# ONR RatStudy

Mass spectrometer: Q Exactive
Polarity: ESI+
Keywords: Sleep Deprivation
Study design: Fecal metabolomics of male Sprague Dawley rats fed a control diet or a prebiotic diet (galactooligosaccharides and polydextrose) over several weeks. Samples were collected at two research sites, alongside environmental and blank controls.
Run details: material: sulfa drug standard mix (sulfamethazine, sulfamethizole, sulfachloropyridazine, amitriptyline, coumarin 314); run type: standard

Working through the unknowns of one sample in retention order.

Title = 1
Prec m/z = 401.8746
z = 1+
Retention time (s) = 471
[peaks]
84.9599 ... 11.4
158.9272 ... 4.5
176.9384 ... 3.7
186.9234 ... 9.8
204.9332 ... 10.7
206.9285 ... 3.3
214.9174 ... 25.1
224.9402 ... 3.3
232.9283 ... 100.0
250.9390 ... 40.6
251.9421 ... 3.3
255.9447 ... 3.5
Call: Likely inorganic or metal-containing ion.

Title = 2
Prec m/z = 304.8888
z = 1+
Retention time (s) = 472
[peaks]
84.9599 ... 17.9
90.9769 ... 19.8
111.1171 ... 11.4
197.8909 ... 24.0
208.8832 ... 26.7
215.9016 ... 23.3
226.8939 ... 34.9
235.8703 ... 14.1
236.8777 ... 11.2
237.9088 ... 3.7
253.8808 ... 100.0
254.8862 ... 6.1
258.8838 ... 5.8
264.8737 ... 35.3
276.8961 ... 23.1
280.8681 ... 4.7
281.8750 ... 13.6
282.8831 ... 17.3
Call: Likely inorganic or metal-containing ion.

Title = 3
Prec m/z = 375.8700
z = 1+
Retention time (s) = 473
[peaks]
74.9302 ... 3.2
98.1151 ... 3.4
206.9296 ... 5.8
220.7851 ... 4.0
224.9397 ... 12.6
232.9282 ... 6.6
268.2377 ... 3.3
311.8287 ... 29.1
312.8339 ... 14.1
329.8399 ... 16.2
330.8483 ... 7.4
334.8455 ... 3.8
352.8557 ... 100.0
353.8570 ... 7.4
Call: Likely inorganic or metal-containing ion.

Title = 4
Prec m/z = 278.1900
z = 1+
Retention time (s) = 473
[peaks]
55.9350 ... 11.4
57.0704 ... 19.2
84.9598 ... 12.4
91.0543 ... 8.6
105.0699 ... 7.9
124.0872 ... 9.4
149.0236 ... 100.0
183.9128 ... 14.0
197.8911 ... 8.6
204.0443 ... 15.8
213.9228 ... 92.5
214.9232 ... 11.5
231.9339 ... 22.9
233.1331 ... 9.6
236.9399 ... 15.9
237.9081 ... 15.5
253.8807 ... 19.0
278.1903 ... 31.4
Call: Ion formula C20H24N+; adduct and structure open. Much of the strong signal is not assigned to this ion.

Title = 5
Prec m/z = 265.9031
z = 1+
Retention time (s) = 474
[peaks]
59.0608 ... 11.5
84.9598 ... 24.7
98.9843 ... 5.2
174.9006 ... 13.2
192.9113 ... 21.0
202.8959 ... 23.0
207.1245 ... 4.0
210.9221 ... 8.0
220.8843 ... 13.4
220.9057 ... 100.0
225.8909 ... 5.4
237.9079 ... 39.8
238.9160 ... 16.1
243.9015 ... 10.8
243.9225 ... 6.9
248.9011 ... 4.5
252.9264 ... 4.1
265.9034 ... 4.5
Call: Likely inorganic or metal-containing ion.

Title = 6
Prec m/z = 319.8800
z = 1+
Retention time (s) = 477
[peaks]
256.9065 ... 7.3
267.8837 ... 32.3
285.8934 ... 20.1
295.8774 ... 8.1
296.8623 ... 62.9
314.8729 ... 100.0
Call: Likely inorganic or metal-containing ion.

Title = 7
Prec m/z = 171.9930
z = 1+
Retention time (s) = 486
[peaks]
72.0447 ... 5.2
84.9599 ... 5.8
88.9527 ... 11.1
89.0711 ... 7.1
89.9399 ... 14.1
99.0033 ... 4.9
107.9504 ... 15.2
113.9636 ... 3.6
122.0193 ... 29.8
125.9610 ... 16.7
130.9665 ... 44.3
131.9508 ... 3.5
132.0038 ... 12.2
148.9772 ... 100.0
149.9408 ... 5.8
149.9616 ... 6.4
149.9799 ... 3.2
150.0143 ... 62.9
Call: Likely inorganic or metal-containing ion. This scan alone may not settle the call.

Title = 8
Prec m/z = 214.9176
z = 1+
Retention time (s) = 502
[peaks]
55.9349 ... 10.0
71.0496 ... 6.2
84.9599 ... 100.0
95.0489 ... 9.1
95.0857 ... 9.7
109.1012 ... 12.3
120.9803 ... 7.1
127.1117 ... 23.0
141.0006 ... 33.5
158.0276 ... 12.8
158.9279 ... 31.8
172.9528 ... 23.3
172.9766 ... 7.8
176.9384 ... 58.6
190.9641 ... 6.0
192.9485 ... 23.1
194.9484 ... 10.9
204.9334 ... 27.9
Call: Likely inorganic or metal-containing ion. This scan alone may not settle the call.

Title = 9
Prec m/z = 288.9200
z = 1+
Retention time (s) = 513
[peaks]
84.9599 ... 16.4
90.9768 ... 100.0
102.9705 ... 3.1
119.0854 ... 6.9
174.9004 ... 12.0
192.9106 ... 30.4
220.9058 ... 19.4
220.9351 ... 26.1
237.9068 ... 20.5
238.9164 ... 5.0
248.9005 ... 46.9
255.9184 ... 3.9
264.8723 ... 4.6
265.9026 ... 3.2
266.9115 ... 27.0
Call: Likely inorganic or metal-containing ion.

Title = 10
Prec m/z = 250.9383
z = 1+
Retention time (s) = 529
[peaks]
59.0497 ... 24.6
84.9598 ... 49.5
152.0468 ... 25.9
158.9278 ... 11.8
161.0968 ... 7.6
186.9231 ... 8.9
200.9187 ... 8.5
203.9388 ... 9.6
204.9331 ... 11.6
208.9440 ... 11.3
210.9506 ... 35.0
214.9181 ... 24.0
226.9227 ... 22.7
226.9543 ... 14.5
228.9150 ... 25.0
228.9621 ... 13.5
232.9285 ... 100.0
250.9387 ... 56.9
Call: Likely inorganic or metal-containing ion.

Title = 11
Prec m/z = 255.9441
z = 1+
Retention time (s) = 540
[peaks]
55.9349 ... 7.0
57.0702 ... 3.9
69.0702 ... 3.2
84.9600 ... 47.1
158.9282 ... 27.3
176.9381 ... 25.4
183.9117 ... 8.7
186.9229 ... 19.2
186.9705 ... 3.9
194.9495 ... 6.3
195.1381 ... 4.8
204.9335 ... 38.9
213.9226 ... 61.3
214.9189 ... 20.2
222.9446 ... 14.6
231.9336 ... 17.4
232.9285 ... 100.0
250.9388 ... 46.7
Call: Likely inorganic or metal-containing ion.
